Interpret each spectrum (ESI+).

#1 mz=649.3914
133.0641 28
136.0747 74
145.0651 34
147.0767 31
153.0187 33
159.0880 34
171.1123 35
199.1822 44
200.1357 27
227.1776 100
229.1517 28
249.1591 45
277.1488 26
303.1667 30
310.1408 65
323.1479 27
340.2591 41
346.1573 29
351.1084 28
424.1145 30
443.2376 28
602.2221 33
By mass alone: 171.1123 C8H15N2O2+. Formula: undetermined. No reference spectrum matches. It comes off at 4.4 min.

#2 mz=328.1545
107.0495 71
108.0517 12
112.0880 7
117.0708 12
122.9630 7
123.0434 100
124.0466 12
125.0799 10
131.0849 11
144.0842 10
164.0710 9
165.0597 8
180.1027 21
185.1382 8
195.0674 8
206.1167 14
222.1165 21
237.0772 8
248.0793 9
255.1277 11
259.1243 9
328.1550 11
Fragment formulas: 206.1167 C12H16NO2+, 131.0849 C10H11+, 123.0434 C7H7O2+, 107.0495 C7H7O+. Tentative composition C19H22NO4+. (p = 0.56). It comes off at 5.4 min.

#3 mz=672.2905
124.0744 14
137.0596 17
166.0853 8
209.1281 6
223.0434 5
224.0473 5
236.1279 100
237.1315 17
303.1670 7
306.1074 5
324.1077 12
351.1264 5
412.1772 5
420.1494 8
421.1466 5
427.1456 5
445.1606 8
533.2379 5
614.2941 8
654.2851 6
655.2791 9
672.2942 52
By mass alone: 137.0596 C8H9O2+. Tentative formulas, best first: C37H42N3O9+, score 0.08. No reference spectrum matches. It comes off at 5.5 min.

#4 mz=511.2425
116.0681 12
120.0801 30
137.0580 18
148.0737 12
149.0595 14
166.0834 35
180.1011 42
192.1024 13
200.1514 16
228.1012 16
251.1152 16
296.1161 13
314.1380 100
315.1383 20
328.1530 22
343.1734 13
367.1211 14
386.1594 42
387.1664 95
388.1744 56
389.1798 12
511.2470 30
By mass alone: 120.0801 C8H10N+. Formula: undetermined. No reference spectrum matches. It comes off at 5.1 min.

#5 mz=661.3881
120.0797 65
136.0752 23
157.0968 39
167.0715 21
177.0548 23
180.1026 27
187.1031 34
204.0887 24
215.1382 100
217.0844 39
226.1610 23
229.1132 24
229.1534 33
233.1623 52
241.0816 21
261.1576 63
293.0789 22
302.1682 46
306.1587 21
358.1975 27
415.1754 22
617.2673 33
By mass alone: 136.0752 C8H10NO+, 120.0797 C8H10N+. Formula: undetermined. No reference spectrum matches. It comes off at 4.6 min.

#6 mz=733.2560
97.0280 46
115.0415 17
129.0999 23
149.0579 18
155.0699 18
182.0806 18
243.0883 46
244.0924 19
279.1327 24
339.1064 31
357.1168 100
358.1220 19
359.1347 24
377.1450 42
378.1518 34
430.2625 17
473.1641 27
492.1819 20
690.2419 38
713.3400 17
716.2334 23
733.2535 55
By mass alone: 155.0699 C8H11O3+, 97.0280 C5H5O2+. Tentative formulas, best first: C38H41N2O13+, score 0.26. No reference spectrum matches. It comes off at 4.5 min.

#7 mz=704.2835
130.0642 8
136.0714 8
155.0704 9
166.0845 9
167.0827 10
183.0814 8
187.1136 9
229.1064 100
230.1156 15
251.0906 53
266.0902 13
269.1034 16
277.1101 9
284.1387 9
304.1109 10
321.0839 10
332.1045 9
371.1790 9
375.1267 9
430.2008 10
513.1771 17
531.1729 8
By mass alone: 130.0642 C9H8N+. Formula: undetermined. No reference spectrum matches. It comes off at 4.8 min.

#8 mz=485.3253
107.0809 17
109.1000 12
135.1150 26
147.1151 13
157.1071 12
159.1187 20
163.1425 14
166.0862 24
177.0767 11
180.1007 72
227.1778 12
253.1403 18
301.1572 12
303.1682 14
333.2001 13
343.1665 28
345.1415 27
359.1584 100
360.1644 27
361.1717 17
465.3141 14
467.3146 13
Precursor loses H2O to 467.3146. By mass alone: 166.0862 C9H12NO2+, 157.1071 C6H13N4O+, 109.1000 C8H13+, 107.0809 C3H11N2O2+. Formula: undetermined. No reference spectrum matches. It comes off at 6.2 min.

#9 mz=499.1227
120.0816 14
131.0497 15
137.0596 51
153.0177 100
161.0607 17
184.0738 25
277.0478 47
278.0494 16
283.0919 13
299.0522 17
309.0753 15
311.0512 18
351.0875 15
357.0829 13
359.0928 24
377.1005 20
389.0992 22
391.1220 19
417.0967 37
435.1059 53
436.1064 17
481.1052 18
Precursor loses CH2O2 + H2O to 435.1059. By mass alone: 137.0596 C8H9O2+. Formula: undetermined. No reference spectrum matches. It comes off at 5.2 min.

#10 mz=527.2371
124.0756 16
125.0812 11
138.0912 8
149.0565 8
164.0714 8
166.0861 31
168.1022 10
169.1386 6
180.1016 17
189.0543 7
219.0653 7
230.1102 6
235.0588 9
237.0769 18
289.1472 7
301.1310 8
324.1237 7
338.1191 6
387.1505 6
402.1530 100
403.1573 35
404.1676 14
By mass alone: 166.0861 C9H12NO2+, 138.0912 C8H12NO+, 125.0812 C5H9N4+, 124.0756 C7H10NO+. Formula: undetermined. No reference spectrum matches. It comes off at 5.3 min.

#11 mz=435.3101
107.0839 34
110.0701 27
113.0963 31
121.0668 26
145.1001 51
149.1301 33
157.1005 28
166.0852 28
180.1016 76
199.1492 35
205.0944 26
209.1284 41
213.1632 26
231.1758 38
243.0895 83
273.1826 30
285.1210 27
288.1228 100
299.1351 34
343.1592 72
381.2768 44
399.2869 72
Precursor loses 2 H2O to 399.2869, 3 H2O to 381.2768. Fragments: 399.2869 C26H39O3+, 381.2768 C26H37O2+, 145.1001 C11H13+, 113.0963 C7H13O+. Tentative composition C26H43O5+. Much of the strong signal is not assigned to this ion. It comes off at 5.7 min.

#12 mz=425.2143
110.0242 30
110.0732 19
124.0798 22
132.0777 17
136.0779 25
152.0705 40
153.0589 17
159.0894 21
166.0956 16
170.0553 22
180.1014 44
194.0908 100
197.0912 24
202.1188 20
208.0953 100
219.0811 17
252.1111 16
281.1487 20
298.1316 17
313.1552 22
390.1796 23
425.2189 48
By mass alone: 152.0705 C8H10NO2+. Formula: undetermined. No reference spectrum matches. It comes off at 4.5 min.

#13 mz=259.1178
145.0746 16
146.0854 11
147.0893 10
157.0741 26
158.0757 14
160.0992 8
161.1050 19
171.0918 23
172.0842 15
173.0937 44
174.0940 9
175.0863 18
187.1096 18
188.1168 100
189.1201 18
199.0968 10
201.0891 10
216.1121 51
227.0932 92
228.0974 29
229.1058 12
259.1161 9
Precursor loses CH2O to 229.1058, HNCO to 216.1121. By mass alone: 145.0746 C9H9N2+. Formula: undetermined. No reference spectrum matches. It comes off at 5.0 min.

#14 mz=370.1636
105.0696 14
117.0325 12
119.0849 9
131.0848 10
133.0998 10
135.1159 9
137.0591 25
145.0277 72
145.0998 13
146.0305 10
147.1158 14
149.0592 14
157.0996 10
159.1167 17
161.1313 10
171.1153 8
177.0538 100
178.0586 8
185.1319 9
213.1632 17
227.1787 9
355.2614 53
By mass alone: 159.1167 C12H15+, 147.1158 C11H15+, 145.0998 C11H13+, 131.0848 C10H11+, 105.0696 C8H9+. Formula: undetermined. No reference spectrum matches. It comes off at 6.2 min.

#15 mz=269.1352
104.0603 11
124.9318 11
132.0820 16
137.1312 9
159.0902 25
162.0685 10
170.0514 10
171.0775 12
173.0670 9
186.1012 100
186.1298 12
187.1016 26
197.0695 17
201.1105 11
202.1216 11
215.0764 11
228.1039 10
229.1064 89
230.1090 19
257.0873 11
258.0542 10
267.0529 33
By mass alone: 159.0902 C10H11N2+, 137.1312 C10H17+. Formula: undetermined. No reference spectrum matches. It comes off at 4.8 min.

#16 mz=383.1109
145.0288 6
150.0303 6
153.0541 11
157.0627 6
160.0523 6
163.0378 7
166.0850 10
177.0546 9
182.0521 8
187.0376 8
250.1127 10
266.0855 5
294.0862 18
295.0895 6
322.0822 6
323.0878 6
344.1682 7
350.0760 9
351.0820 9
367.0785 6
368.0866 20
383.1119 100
Precursor loses C2H4O2 to 323.0878. Tentative composition C21H19O7+. A better scan would help confirm this. It comes off at 6.0 min.

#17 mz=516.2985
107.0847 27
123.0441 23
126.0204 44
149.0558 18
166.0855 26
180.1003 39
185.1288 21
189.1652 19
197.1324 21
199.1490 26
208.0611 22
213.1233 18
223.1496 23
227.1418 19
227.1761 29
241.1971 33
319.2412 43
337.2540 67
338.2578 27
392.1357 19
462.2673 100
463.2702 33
Main product ions: 462.2673 C26H40NO4S+, 337.2540 C21H37OS+, 126.0204 C2H8NO3S+. Ion formula C26H46NO7S+; adduct and structure open. (p = 1.00). It comes off at 5.1 min.
Candidates for C26H45NO7S [M+H]+, with the chance of each: CC(CCC(=O)NCCS(=O)(=O)O)C1CCC2C3CC(O)C4CC(O)CCC4(C)C3CC(O)C12C, p=0.08; CC(CCC(=O)NCCS(=O)(=O)O)C1CCC2C3(O)CCC4CC(O)CCC4(C)C3CC(O)C12C, p=0.05; taurohyocholic acid, CC(CCC(=O)NCCS(=O)(=O)O)C1CCC2C3C(O)C(O)C4CC(O)CCC4(C)C3CCC12C, p=0.03; none of these, p=0.84

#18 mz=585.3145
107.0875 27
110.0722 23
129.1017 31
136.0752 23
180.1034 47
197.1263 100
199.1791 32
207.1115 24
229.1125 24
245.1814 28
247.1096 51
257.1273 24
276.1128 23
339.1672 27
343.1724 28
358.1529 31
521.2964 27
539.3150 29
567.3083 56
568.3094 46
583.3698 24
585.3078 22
Precursor loses CH2O2 + H2O to 521.2964. By mass alone: 136.0752 C8H10NO+, 129.1017 C6H13N2O+. Formula: undetermined. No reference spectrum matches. It comes off at 4.9 min.

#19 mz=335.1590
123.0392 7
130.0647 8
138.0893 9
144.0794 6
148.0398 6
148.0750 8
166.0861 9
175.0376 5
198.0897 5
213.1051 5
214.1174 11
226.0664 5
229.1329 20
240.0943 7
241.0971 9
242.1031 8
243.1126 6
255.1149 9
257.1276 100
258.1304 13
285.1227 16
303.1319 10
Peaks explained: 303.1319 C16H19N2O4+, 285.1227 C16H17N2O3+, 257.1276 C15H17N2O2+, 241.0971 C14H13N2O2+, 229.1329 C14H17N2O+, 166.0861 C9H12NO2+. Tentative composition C17H23N2O5+. (p = 0.54). It comes off at 4.9 min.

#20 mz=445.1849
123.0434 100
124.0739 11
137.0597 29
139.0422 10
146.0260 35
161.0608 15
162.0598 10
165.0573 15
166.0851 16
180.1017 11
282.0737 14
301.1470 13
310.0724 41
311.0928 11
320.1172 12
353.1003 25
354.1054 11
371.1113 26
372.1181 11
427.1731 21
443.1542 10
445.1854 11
Precursor loses H2O to 427.1731. Ion formula C24H29O8+; adduct and structure open. A better scan would help confirm this. It comes off at 5.1 min.

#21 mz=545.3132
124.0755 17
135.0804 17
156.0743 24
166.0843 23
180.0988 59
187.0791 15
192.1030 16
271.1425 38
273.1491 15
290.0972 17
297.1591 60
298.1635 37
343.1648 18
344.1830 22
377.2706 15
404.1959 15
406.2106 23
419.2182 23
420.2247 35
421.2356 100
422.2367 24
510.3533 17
By mass alone: 135.0804 C9H11O+, 124.0755 C7H10NO+. Formula: undetermined. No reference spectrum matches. It comes off at 5.7 min.

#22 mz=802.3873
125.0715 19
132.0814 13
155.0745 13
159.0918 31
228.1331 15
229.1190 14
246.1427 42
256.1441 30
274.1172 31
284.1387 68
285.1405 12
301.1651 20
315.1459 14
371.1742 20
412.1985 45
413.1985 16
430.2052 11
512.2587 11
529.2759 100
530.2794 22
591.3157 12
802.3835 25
Fragment formulas: 284.1387 C16H18N3O2+, 274.1172 C14H16N3O3+, 159.0918 C10H11N2+. C40H52N9O9+; most likely C40H51N9O9 as [M+H]+. No structure assigned. (p = 0.88). It comes off at 5.3 min.
Candidates for C40H51N9O9 [M+H]+, with the chance of each: CC(C)C(NC(=O)C(CCC(N)=O)NC(=O)C(Cc1c[nH]c2ccccc12)NC(=O)C1CCCN1C(=O)C(Cc1c[nH]c2ccccc12)NC(=O)C(N)CO)C(=O)O (in silico), p=0.18; none of these, p=0.82

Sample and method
Listed for the study as a whole: Homo sapiens, Rattus norvegicus
MS platform: maXis
Preparation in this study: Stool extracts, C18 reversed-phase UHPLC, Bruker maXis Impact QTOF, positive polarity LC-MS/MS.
Material: stool
Method: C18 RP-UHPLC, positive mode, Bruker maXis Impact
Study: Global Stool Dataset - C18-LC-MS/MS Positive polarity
